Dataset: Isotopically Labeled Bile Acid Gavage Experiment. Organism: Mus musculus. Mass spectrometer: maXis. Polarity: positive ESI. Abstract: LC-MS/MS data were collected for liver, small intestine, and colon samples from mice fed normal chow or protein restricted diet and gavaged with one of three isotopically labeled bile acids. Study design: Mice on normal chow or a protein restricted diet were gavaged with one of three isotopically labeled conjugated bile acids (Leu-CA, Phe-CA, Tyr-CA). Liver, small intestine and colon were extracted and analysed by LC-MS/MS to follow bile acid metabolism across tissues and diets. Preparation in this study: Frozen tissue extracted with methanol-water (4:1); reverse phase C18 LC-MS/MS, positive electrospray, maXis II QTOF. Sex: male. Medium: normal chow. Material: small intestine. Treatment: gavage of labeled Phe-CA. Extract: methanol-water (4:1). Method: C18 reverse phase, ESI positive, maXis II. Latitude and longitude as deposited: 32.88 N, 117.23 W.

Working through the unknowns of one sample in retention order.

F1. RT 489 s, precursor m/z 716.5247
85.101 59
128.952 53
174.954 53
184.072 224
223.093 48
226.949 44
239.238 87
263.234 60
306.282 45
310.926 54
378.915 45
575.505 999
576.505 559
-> Ion formula C39H75NO8P+; adduct and structure open.

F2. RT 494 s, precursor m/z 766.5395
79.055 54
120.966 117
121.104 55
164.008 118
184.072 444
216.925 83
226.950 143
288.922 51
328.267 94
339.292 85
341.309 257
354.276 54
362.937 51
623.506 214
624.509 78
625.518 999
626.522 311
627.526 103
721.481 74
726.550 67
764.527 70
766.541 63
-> Ion formula C43H77NO8P+; adduct and structure open. Class: Glycerophospholipids. This scan alone may not settle the call. (p = 0.97).
Assigned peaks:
184.072 C5H15NO4P+
766.541 precursor

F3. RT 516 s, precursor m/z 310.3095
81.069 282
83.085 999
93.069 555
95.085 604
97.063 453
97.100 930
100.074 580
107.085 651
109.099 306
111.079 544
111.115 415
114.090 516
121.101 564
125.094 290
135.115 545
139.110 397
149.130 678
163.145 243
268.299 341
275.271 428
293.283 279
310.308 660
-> Likely formula C20H39NO ([M+H]+, ion C20H40NO+). (p = 0.79).
Assigned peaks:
81.069 C6H9+
83.085 C6H11+
93.069 C7H9+
95.085 C7H11+
97.063 C6H9O+
97.100 C7H13+
100.074 C5H10NO+
107.085 C8H11+
111.079 C7H11O+
114.090 C6H12NO+
121.101 C9H13+
125.094 C8H13O+
135.115 C10H15+
139.110 C9H15O+
268.299 C18H38N+
275.271 C20H35+
293.283 C20H37O+
310.308 precursor

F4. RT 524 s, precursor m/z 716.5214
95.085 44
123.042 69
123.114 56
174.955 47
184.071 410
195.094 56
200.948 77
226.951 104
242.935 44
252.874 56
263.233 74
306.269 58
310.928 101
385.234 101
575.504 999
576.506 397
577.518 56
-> Ion formula C39H75NO8P+; adduct and structure open.

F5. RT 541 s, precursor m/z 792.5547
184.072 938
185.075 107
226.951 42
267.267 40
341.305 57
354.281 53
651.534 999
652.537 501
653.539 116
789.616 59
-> Ion formula C45H79NO8P+; adduct and structure open. Class: Glycerophospholipids. (p = 0.97).
Assigned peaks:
184.072 C5H15NO4P+
267.267 C18H35O+
652.537 C39H75NO4P+

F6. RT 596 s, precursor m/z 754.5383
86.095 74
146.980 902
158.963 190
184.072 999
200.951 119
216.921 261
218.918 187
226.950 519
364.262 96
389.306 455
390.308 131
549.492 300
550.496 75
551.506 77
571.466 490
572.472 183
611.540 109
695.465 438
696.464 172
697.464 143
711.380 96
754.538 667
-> A weak lead: PC 34:4, C42H77NO8P, [M]+.

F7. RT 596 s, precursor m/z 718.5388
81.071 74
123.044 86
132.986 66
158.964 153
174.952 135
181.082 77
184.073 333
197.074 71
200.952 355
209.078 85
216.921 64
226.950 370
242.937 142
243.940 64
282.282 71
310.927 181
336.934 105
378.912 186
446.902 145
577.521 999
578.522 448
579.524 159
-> Ion formula C39H77NO8P+; adduct and structure open.
